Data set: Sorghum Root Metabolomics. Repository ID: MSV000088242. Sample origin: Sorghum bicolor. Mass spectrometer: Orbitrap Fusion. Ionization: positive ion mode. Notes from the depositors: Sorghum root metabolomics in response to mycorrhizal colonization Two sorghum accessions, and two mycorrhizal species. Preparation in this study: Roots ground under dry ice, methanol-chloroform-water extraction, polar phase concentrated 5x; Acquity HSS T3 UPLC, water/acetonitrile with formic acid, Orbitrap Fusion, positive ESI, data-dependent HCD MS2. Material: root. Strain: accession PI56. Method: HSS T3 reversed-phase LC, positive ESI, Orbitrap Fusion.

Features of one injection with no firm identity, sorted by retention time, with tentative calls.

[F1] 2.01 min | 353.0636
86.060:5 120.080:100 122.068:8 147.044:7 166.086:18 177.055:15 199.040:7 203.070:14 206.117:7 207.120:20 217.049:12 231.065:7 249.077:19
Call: Fragments with one fitting formula: 166.086 C9H12NO2+, 120.080 C8H10N+, 86.060 C4H8NO+. Formula: undetermined. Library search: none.

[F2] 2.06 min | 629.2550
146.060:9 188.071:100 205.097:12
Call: Formula candidates: C28H41N2O14+ (87% of fragment height). Assuming C28H41N2O14+: main product ions: 205.097 C11H13N2O2+, 188.071 C11H10NO2+, 146.060 C9H8NO+. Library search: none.

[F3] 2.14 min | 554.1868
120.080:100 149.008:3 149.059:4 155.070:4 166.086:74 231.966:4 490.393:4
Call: Ion formula probably C25H32NO13+. Class: Carboxylic acids and derivatives. Estimated probability 0.67.
Peak assignments: 120.080: C8H10N+ | 155.070: C8H11O3+ | 166.086: C9H12NO2+

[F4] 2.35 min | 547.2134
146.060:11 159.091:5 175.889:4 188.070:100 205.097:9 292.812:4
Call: Formula candidates: C23H35N2O13+ (82% of fragment height). Assuming C23H35N2O13+: fragments: 205.097 C11H13N2O2+, 188.070 C11H10NO2+, 159.091 C10H11N2+, 146.060 C9H8NO+. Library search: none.

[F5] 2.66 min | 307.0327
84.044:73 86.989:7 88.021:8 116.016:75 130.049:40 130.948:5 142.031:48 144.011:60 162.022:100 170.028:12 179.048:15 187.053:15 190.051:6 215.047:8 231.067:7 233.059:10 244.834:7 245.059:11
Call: Fragments with one fitting formula: 130.049 C5H8NO3+, 84.044 C4H6NO+. Formula: undetermined. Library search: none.

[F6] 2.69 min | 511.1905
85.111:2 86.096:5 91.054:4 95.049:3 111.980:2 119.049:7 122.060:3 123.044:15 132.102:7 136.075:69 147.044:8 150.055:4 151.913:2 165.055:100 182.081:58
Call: Fragments with one fitting formula: 136.075 C8H10NO+, 132.102 C6H14NO2+, 123.044 C7H7O2+. Formula: undetermined. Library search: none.

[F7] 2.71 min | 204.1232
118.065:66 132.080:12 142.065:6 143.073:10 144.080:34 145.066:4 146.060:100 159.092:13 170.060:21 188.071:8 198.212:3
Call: The ion is C9H18NO4+. This scan alone may not settle the call. Much of the strong signal is not assigned to this ion.

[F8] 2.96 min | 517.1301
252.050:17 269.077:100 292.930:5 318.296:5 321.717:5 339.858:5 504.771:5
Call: Formula candidates: C20H25N2O14+ (56% of fragment height). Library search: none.

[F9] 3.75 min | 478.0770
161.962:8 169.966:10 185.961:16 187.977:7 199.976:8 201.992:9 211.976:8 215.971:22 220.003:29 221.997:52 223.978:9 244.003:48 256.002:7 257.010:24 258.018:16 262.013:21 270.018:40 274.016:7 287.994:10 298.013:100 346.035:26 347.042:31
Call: Probably not a sample metabolite as such: iron adduct ion, FeC17H26O12+. Estimated probability 0.84.

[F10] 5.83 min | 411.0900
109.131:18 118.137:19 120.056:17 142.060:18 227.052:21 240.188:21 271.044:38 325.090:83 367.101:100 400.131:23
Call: Likely formula C16H20O11 ([M+Na]+, ion C16H20NaO11+).

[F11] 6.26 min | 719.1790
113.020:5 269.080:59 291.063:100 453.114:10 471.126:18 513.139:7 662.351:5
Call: Ion formula probably C31H36NaO18+. Another ion of the same compound would help confirm this. Estimated probability 0.87.
Peak assignments: 269.080: C16H13O4+ | 291.063: C16H12NaO4+ | 453.114: C22H22NaO9+ | 513.139: C26H25O11+

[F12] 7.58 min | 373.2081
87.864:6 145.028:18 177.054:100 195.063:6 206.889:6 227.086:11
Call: Likely formula C16H28N4O6 ([M+H]+, ion C16H29N4O6+). This scan alone may not settle the call. Estimated probability 0.93.
Peak assignments: 145.028: C9H5O2+ | 177.054: C10H9O3+

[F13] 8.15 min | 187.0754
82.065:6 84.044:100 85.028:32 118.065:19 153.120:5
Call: Fragments with one fitting formula: 118.065 C8H8N+, 82.065 C5H8N+. Formula: undetermined. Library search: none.

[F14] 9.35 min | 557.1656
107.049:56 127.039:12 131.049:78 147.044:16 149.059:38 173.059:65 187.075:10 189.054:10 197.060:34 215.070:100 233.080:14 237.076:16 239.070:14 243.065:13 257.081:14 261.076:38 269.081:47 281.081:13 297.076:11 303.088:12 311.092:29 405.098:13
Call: Ion formula probably C28H29O12+. Estimated probability 0.82.
Peak assignments: 107.049: C7H7O+ | 127.039: C6H7O3+ | 131.049: C9H7O+ | 147.044: C9H7O2+ | 149.059: C9H9O2+ | 173.059: C11H9O2+ | 187.075: C12H11O2+ | 189.054: C11H9O3+ | 197.060: C13H9O2+ | 215.070: C13H11O3+ | 233.080: C13H13O4+ | 237.076: C12H13O5+ | 239.070: C15H11O3+ | 243.065: C14H11O4+ | 261.076: C14H13O5+ | 269.081: C16H13O4+

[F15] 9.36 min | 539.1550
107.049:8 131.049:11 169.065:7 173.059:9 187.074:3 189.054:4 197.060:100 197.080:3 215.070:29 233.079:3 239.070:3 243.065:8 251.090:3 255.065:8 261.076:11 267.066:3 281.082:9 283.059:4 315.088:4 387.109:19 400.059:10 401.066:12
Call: Ion formula probably C28H27O11+. Estimated probability 0.59.
Peak assignments: 107.049: C7H7O+ | 131.049: C9H7O+ | 169.065: C12H9O+ | 173.059: C11H9O2+ | 189.054: C11H9O3+ | 197.060: C13H9O2+ | 215.070: C13H11O3+ | 243.065: C14H11O4+ | 255.065: C15H11O4+ | 261.076: C14H13O5+

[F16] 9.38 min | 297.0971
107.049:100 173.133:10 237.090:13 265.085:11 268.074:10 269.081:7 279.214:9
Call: Ion formula probably C14H17O7+. Another ion of the same compound would help confirm this. Estimated probability 0.83.
Peak assignments: 107.049: C7H7O+

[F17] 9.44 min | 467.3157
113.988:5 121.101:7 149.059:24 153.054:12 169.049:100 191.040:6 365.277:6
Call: The ion is C30H43O4+. This scan alone may not settle the call. Estimated probability 0.97.
Peak assignments: 121.101: C9H13+ | 149.059: C9H9O2+ | 153.054: C8H9O3+ | 169.049: C8H9O4+

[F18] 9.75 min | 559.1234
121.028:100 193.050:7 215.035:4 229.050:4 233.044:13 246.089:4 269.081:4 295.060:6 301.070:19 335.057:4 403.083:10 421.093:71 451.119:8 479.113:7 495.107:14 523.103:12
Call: Ion formula probably C30H23O11+. Estimated probability 0.79.
Peak assignments: 121.028: C7H5O2+ | 193.050: C10H9O4+ | 233.044: C12H9O5+ | 269.081: C16H13O4+ | 295.060: C17H11O5+ | 301.070: C16H13O6+ | 495.107: C29H19O8+

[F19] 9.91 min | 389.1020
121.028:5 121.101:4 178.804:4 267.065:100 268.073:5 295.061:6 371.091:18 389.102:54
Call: Likely formula C23H16O6 ([M+H]+, ion C23H17O6+). Estimated probability 0.89.
Possible structures for C23H16O6 [M+H]+ (probability): O=C1CC2(O)c3ccccc3OC3c4cccc(O)c4-c4c(O)cc(O)c1c4C32 (5%) | ohioensin F, O=C1CC2(O)c3ccccc3OC3c4cc(O)ccc4-c4c(O)cc(O)c1c4C32 (4%) | O=C1CCCC2=C1C(c1ccc(C(=O)O)cc1)c1c(c3ccccc3oc1=O)O2 (4%) | other (87%)
Peak assignments: 121.028: C7H5O2+ | 267.065: C16H11O4+ | 371.091: C23H15O5+ | 389.102: C23H17O6+ precursor

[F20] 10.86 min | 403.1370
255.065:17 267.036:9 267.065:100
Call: The ion is C16H28KO9+. Another ion of the same compound would help confirm this.

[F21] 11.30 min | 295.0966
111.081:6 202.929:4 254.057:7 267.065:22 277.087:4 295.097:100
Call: Likely formula C18H14O4 ([M+H]+, ion C18H15O4+). Estimated probability 0.89.
Possible structures for C18H14O4 [M+H]+ (probability): 5,7-dihydroxy-2-phenyl-6-prop-2-enylchromen-4-one, C=CCc1c(O)cc2oc(-c3ccccc3)cc(=O)c2c1O (26%) | other (74%)
Peak assignments: 254.057: C15H10O4+• | 267.065: C16H11O4+ | 295.097: C18H15O4+ precursor

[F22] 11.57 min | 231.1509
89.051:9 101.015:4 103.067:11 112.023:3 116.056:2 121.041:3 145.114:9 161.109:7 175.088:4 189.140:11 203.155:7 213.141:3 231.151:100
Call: Neutral losses: CO to 203.155, C2H2O to 189.140, C4H8 to 175.088. Formula candidates: C12H24O2P+ (74% of fragment height). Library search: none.
